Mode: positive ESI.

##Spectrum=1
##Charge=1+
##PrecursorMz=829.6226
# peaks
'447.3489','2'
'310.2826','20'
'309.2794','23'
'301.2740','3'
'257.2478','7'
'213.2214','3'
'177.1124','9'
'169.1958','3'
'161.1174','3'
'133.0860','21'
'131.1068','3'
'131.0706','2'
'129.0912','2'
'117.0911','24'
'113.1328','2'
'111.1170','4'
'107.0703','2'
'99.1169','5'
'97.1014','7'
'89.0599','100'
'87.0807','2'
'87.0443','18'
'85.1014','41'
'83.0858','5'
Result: Best ion formula, uncertain: C43H89O14+. Another ion of the same compound would help confirm this. tR 7.5 min.
Assigned peaks: m/z 83.0858 C6H11+ | m/z 85.1014 C6H13+ | m/z 87.0443 C4H7O2+ | m/z 89.0599 C4H9O2+ | m/z 97.1014 C7H13+ | m/z 99.1169 C7H15+ | m/z 111.1170 C8H15+ | m/z 117.0911 C6H13O2+ | m/z 133.0860 C6H13O3+ | m/z 177.1124 C8H17O4+ | m/z 257.2478 C16H33O2+ | m/z 309.2794 C20H37O2+

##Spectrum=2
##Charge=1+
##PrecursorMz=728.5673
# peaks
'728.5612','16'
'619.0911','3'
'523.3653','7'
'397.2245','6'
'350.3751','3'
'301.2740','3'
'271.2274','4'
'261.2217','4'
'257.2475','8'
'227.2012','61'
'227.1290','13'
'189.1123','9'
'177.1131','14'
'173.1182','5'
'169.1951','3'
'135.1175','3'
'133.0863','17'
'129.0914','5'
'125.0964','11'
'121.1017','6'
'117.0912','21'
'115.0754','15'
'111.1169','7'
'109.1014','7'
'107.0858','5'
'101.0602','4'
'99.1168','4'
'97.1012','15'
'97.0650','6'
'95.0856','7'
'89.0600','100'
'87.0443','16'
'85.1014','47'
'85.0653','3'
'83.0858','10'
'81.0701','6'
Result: Candidate ion formulas, none certain: C41H78NO9+ 0.82. Top candidate: [M+H]+ of C41H77NO9. If C41H78NO9+: assigned ions: 271.2274 C16H31O3+, 257.2475 C16H33O2+, 227.2012 C14H27O2+, 227.1290 C12H19O4+, 189.1123 C9H17O4+, 173.1182 C9H17O3+, 129.0914 C7H13O2+, 125.0964 C8H13O+, 121.1017 C9H13+, 117.0912 C6H13O2+, 115.0754 C6H11O2+, 111.1169 C8H15+, 109.1014 C8H13+, 107.0858 C8H11+, 99.1168 C7H15+, 97.1012 C7H13+, 97.0650 C6H9O+, 95.0856 C7H11+, 87.0443 C4H7O2+, 85.1014 C6H13+, 83.0858 C6H11+, 81.0701 C6H9+. tR 7.3 min.

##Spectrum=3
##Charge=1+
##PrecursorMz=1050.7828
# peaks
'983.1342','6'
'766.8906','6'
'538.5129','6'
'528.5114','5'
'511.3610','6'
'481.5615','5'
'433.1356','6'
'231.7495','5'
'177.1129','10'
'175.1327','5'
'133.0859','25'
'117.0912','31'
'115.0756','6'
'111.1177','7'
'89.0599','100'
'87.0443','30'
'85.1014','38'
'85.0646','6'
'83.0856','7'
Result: Fragments with one fitting formula: 133.0859 C6H13O3+, 117.0912 C6H13O2+, 115.0756 C6H11O2+, 89.0599 C4H9O2+, 87.0443 C4H7O2+, 85.1014 C6H13+, 83.0856 C6H11+. tR 7.9 min.

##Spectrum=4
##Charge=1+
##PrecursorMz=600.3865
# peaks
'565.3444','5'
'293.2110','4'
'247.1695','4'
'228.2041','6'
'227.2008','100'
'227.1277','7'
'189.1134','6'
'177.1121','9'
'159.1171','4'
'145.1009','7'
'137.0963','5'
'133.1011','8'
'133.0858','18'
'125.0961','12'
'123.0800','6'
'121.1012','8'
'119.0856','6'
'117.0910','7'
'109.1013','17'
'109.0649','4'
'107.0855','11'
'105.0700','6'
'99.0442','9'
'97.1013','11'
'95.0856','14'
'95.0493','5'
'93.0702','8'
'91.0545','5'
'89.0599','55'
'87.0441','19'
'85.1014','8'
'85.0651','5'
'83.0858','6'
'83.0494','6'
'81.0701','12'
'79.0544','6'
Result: Fragments with one fitting formula: 145.1009 C11H13+, 133.1011 C10H13+, 125.0961 C8H13O+, 121.1012 C9H13+, 119.0856 C9H11+, 117.0910 C6H13O2+, 109.1013 C8H13+, 107.0855 C8H11+, 105.0700 C8H9+, 99.0442 C5H7O2+, 97.1013 C7H13+, 95.0856 C7H11+, 93.0702 C7H9+, 89.0599 C4H9O2+, 87.0441 C4H7O2+, 85.1014 C6H13+, 83.0858 C6H11+, 83.0494 C5H7O+, 81.0701 C6H9+, 79.0544 C6H7+. tR 6.0 min.

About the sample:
Source given for the study: Homo sapiens
MS platform: Q Exactive
Preparation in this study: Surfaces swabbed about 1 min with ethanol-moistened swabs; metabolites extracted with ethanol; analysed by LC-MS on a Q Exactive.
Material: surface swab
Extract: ethanol
Setting: house
Data set: Homechem LCMS data
MassIVE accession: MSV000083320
